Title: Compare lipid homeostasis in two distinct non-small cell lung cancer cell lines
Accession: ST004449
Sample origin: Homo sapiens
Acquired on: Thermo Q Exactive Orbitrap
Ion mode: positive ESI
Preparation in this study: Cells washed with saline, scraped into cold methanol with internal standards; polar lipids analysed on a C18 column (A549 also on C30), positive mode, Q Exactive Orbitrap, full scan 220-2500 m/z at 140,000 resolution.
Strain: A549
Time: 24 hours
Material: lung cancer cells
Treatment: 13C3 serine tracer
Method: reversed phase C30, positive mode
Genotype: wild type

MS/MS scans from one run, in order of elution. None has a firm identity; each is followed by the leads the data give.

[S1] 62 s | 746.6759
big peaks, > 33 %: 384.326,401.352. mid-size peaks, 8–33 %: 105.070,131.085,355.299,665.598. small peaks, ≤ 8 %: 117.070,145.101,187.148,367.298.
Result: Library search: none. Ranked ion formulas (unconfirmed): C46H88N3O4+ 0.37. Low-mass fragments fit 131.085 C10H11+, 117.070 C9H9+, 105.070 C8H9+.

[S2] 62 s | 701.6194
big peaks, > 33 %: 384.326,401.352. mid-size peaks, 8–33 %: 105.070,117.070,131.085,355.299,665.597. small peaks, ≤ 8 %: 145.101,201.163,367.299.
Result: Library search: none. Formula: undetermined. Low-mass fragments fit 145.101 C11H13+, 131.085 C10H11+, 117.070 C9H9+, 105.070 C8H9+.

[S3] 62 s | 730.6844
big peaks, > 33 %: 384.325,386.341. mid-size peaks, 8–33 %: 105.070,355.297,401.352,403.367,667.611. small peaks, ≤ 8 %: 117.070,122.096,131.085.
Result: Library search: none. Ranked ion formulas (unconfirmed): C46H88N3O3+ 0.30. Low-mass fragments fit 131.085 C10H11+, 122.096 C8H12N+, 117.070 C9H9+, 105.070 C8H9+.

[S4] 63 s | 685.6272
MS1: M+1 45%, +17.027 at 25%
big peaks, > 33 %: 105.070 [C8H9+],384.326 [C26H42NO+],386.341 [C26H44NO+]. mid-size peaks, 8–33 %: 131.086 [C10H11+],324.067,401.349,403.368 [C26H47N2O+]. small peaks, ≤ 8 %: 86.946,283.929,324.878.
Result: Tentative composition C44H81N2O3+. (p = 0.67).
Ranked candidates for C44H80N2O3 [M+H]+: CCCCCCCCCCCCCCCCCC(=O)NCc1cccc(CNC(=O)CCCCCCCCCCC(O)CCCCCC)c1 (0.15); CCCCCCCCCCCCCCCCCC(=O)NCc1ccc(CNC(=O)CCCCCCCCCCC(O)CCCCCC)cc1 (in silico) (0.04); not listed (0.81)

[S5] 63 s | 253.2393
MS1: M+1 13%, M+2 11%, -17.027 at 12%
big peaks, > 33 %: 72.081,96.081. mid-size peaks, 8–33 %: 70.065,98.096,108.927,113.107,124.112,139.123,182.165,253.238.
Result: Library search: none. Ranked ion formulas (unconfirmed): C14H29N4+ 0.72. If right, neutral C14H28N4, [M+H]+. If C14H29N4+: main product ions: 182.165 C10H20N3+, 139.123 C8H15N2+, 124.112 C8H14N+, 113.107 C6H13N2+, 98.096 C6H12N+, 96.081 C6H10N+, 72.081 C4H10N+, 70.065 C4H8N+.

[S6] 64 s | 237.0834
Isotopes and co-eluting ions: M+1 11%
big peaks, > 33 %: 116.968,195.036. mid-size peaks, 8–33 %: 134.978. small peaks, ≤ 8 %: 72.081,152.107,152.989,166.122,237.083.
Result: Likely calcium adduct ion: CaC8H21O3S+. (p = 0.93)

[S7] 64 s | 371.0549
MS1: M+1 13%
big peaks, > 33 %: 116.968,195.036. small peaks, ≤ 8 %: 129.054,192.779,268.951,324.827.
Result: Likely metal adduct ion. (p = 0.78)

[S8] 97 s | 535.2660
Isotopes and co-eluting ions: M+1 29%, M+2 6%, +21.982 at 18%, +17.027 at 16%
big peaks, > 33 %: 69.070 [C5H9+],81.070 [C6H9+],99.080 [C6H11O+],132.044 [C8H6NO+]. mid-size peaks, 8–33 %: 56.918,110.846,113.070 [C5H9N2O+],117.091 [C6H13O2+],408.196.
Result: Tentative composition C28H35N6O5+. (p = 0.55)

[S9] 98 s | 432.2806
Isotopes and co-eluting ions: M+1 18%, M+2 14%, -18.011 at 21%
big peaks, > 33 %: 89.060 [C4H9O2+ from *CCOCCO],133.086 [C6H13O3+ from *CCOCCOCCO]. mid-size peaks, 8–33 %: 57.938,80.948,117.996,177.112 [C8H17O4+ from *CCOCCOCCOCCO]. small peaks, ≤ 8 %: 53.961.
Result: Likely Nonaethylene glycol, OCCOCCOCCOCCOCCOCCOCCOCCOCCO (C18H38O10, [M+NH4]+). Class: Organooxygen compounds. (p = 0.84).
Ranked candidates for C18H38O10 [M+NH4]+: Nonaethylene glycol, OCCOCCOCCOCCOCCOCCOCCOCCOCCO (0.84); not listed (0.16)

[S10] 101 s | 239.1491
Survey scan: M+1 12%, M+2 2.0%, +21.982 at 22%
big peaks, > 33 %: 89.060 [C4H9O2+ from *CCOCCO]. mid-size peaks, 8–33 %: 133.086 [C6H13O3+ from *CCOCCOCCO]. small peaks, ≤ 8 %: 116.968,142.963,151.097,157.169,171.092,177.111,195.122,239.148 [C10H23O6+ (precursor)].
Result: Likely pentaethylene glycol, OCCOCCOCCOCCOCCO (C10H22O6, [M+H]+). Class: Organooxygen compounds. (p = 0.89).
Ranked candidates for C10H22O6 [M+H]+: pentaethylene glycol, OCCOCCOCCOCCOCCO (0.89); not listed (0.11)

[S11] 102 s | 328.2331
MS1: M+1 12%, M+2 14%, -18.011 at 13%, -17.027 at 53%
big peaks, > 33 %: 89.060 [C4H9O2+],133.086 [C6H13O3+]. mid-size peaks, 8–33 %: 59.049 [C3H7O+],73.028 [C3H5O2+],87.044 [C4H7O2+],91.992,103.075 [C5H11O2+],117.091 [C6H13O2+],147.101 [C7H15O3+],320.240.
Result: Tentatively COCCOCCOCCOCCOCCOCCOC (C14H30O7, [M+NH4]+). Class: Organooxygen compounds. (p = 0.57).
Ranked candidates for C14H30O7 [M+NH4]+: COCCOCCOCCOCCOCCOCCOC (0.57); not listed (0.43)

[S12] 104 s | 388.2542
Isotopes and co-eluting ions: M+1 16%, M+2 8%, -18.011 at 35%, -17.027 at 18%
big peaks, > 33 %: 89.060 [C4H9O2+ from *CCOCCO],133.086 [C6H13O3+ from *CCOCCOCCO]. mid-size peaks, 8–33 %: 177.112 [C8H17O4+ from *CCOCCOCCOCCO],371.226 [C16H35O9+ (loss of NH3)]. small peaks, ≤ 8 %: 71.041,322.315,349.290,351.281.
Result: Likely Octaethylene glycol, OCCOCCOCCOCCOCCOCCOCCOCCO (C16H34O9, [M+NH4]+). Class: Organooxygen compounds. (p = 0.90).
Ranked candidates for C16H34O9 [M+NH4]+: Octaethylene glycol, OCCOCCOCCOCCOCCOCCOCCOCCO (0.90); not listed (0.10)

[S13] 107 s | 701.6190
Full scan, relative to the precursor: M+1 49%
big peaks, > 33 %: 384.325 [C26H42NO+],401.352 [C26H45N2O+]. mid-size peaks, 8–33 %: 105.070 [C8H9+],117.070 [C9H9+],131.085 [C10H11+],355.299 [C25H39O+],665.595 [C44H77N2O2+ (loss of 2 H2O)]. small peaks, ≤ 8 %: 145.101 [C11H13+],187.148,367.298 [C26H39O+].
Result: Tentatively CCCCCCC(O)CCCCCCCCCCC(=O)NCc1cccc(CNC(=O)CCCCCCCCCCC(O)CCCCCC)c1 or a related isomer (C44H80N2O4, [M+H]+). (p = 0.54).
Ranked candidates for C44H80N2O4 [M+H]+: CCCCCCC(O)CCCCCCCCCCC(=O)NCc1cccc(CNC(=O)CCCCCCCCCCC(O)CCCCCC)c1 (0.54); not listed (0.46)

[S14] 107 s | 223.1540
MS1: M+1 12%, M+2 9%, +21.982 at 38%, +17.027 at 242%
big peaks, > 33 %: 59.049 [C3H7O+],103.075 [C5H11O2+]. mid-size peaks, 8–33 %: 89.060 [C4H9O2+]. small peaks, ≤ 8 %: 50.001,73.028 [C3H5O2+],73.065,87.044,123.044,147.101 [C7H15O3+ (loss of C3H8O2)],164.921.
Result: Likely Tetraglyme, COCCOCCOCCOCCOC or a close isomer (C10H22O5, [M+H]+). Class: Organooxygen compounds. (p = 0.71).
Ranked candidates for C10H22O5 [M+H]+: Tetraglyme, COCCOCCOCCOCCOC (0.38); CC(O)COC(C)COCCOCCO (in silico) (0.04); not listed (0.58)

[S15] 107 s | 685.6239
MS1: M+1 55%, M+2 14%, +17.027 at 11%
big peaks, > 33 %: 59.049 [C3H7O+],89.060,105.070 [C8H9+],384.325 [C26H42NO+],386.341 [C26H44NO+]. mid-size peaks, 8–33 %: 103.075 [C5H11O2+],117.070 [C9H9+],131.085 [C10H11+],133.086,401.352 [C26H45N2O+].
Result: Ion C44H81N2O3+, likely [M+H]+ of C44H80N2O3; structure open. Class: Fatty Acyls. (p = 0.79).
Ranked candidates for C44H80N2O3 [M+H]+: CCCCCCCCCCCCCCCCCC(=O)NCc1cccc(CNC(=O)CCCCCCCCCCC(O)CCCCCC)c1 (0.30); not listed (0.70)

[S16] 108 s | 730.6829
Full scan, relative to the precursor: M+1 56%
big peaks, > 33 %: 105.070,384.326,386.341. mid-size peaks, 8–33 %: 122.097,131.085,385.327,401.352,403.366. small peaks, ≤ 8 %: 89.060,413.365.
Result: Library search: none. Ranked ion formulas (unconfirmed): C44H93NO4P+ 0.45. Low-mass fragments fit 131.085 C10H11+, 122.097 C8H12N+, 105.070 C8H9+, 89.060 C4H9O2+.

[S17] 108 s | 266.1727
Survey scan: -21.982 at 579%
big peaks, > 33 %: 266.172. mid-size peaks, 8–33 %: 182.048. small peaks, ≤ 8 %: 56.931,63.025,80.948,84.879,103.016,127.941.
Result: The ion is C13H25NNaO3+. This ion alone may not settle the call.

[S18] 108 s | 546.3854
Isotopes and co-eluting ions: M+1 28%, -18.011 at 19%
big peaks, > 33 %: 59.049 [C3H7O+],87.044 [C4H7O2+],89.059 [C4H9O2+],133.065 [C9H9O+],133.086 [C6H13O3+]. mid-size peaks, 8–33 %: 101.060 [C5H9O2+],103.075 [C5H11O2+],147.101 [C7H15O3+],159.099,465.356.
Result: Tentative composition C25H56NO11+. (p = 0.61).
Ranked candidates for C25H52O11 [M+NH4]+: CCCCOCCOCCOCCOCCOCCOCCOCCOCCOCCOCCOC (0.24); not listed (0.76)

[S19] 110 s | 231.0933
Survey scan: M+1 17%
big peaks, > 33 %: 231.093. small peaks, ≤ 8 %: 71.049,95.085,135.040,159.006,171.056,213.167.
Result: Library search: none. Formula: undetermined. Low-mass fragments fit 71.049 C4H7O+.

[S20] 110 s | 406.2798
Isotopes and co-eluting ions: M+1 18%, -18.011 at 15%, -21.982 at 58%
big peaks, > 33 %: 62.056,121.134,129.018 [C5H5O4+],133.065 [C9H9O+],135.103,185.081 [C9H13O4+].
Result: Ion C20H40NO7+, likely [M+NH4]+ of C20H36O7; structure open. Class: Carboxylic acids and derivatives. A better scan would help confirm this. (p = 0.93).
Ranked candidates for C20H36O7 [M+NH4]+: CCCCCCOC(=O)C(O)(CC(=O)OCCCC)CC(=O)OCCCC (0.25); CCCCCCOC(=O)CC(O)(CC(=O)OCCCC)C(=O)OCCCC (in silico) (0.13); tributyl 2-ethoxypropane-1,2,3-tricarboxylate, CCCCOC(=O)CC(CC(=O)OCCCC)(OCC)C(=O)OCCCC (0.03); not listed (0.59)

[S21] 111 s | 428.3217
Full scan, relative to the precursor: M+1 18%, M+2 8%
big peaks, > 33 %: 59.049 [C3H7O+],87.044 [C4H7O2+],89.060 [C4H9O2+],101.060 [C5H9O2+],103.075 [C5H11O2+],411.224. mid-size peaks, 8–33 %: 80.947,101.096 [C6H13O+],115.075 [C6H11O2+],360.700.
Result: Tentative composition C20H46NO8+. This spectrum alone may not be enough to confirm it. (p = 0.61)

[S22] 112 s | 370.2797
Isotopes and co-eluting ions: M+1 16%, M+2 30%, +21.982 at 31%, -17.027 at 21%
big peaks, > 33 %: 59.049 [C3H7O+],87.044 [C4H7O2+],89.060 [C4H9O2+],101.060 [C5H9O2+],103.076 [C5H11O2+],115.075 [C6H11O2+]. mid-size peaks, 8–33 %: 80.948,91.991,133.086 [C6H13O3+],335.896.
Result: Tentative composition C17H40NO7+. This spectrum alone may not be enough to confirm it. (p = 0.67)

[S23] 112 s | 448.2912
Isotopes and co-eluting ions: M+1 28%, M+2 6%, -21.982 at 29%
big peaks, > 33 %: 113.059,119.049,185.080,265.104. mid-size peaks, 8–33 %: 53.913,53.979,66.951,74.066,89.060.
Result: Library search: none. Formula: undetermined. Low-mass fragments fit 113.059 C6H9O2+, 89.060 C4H9O2+.

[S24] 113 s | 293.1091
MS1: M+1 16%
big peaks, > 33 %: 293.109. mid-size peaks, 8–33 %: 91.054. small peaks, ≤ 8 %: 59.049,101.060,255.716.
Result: Likely Benzyldiphenylphosphine oxide, O=P(Cc1ccccc1)(c1ccccc1)c1ccccc1 (C19H17OP, [M+H]+).

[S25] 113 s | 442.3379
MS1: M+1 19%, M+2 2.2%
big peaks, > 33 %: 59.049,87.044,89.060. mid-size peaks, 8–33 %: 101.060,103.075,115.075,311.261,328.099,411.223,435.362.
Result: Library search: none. Formula: undetermined. Low-mass fragments fit 115.075 C6H11O2+, 103.075 C5H11O2+, 101.060 C5H9O2+, 89.060 C4H9O2+, 87.044 C4H7O2+, 59.049 C3H7O+.

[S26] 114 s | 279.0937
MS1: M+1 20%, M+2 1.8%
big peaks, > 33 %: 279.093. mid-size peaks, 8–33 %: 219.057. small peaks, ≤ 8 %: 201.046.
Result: The ion is C18H16OP+.

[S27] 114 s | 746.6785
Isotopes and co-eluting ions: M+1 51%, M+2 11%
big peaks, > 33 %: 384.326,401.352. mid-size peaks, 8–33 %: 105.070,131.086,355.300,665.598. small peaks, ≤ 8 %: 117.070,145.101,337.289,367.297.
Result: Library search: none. Ranked ion formulas (unconfirmed): C44H93NO5P+ 0.58. If C44H93NO5P+: peaks explained: 665.598 C42H82O3P+, 367.297 C19H44O4P+, 355.300 C25H39O+, 145.101 C11H13+, 131.086 C10H11+, 117.070 C9H9+, 105.070 C8H9+.

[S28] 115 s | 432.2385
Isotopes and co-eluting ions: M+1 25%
big peaks, > 33 %: 105.070 [C8H9+]. mid-size peaks, 8–33 %: 88.945,121.065 [C8H9O+],331.129. small peaks, ≤ 8 %: 91.998,118.837,142.057,142.831,272.206,369.027.
Result: Ion C24H34NO6+, likely [M+NH4]+ of C24H30O6; structure open. A better scan would help confirm this. (p = 0.92)

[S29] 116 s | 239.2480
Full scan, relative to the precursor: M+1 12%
big peaks, > 33 %: 239.248 [C15H31N2+ (precursor)]. mid-size peaks, 8–33 %: 157.170 [C9H21N2+ (loss of C6H10)]. small peaks, ≤ 8 %: 76.009,81.069 [C6H9+],89.059,97.002,105.033,119.004,130.159 [C8H20N+].
Result: Tentative composition C15H31N2+. (p = 0.67)

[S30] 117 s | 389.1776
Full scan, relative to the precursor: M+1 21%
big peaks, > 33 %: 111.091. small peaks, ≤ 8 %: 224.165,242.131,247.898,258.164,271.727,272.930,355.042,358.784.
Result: Tentative composition C22H27O6+. The selected precursor is its M+2 isotope peak.

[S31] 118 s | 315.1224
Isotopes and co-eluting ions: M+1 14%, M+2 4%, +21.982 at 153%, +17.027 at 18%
big peaks, > 33 %: 149.060 [C9H9O2+ from *CCOC(=O)c1ccccc1]. mid-size peaks, 8–33 %: 105.033 [C7H5O+ benzoyl]. small peaks, ≤ 8 %: 84.931,91.992,100.932,102.982,215.093,232.166,242.972,273.270.
Result: Likely Diethylene glycol dibenzoate, O=C(OCCOCCOC(=O)c1ccccc1)c1ccccc1 (C18H18O5, [M+H]+). (p = 0.72).
Ranked candidates for C18H18O5 [M+H]+: Diethylene glycol dibenzoate, O=C(OCCOCCOC(=O)c1ccccc1)c1ccccc1 (0.72); not listed (0.28)

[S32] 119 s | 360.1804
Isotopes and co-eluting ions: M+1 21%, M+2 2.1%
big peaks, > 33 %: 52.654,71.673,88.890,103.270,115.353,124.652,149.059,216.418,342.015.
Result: Tentative composition C20H26NO5+. Some main peaks are unassigned, so the spectrum may be mixed.

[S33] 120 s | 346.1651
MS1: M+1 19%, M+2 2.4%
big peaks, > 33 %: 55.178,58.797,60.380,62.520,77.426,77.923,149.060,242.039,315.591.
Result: Tentative composition C19H24NO5+. A better scan would help confirm this. Some main peaks are unassigned, so the spectrum may be mixed.

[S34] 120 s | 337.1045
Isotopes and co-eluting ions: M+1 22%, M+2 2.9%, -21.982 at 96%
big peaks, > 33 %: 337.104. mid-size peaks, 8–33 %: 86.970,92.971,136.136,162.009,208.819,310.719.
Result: Tentative composition C18H18NaO5+. This ion alone may not settle the call.
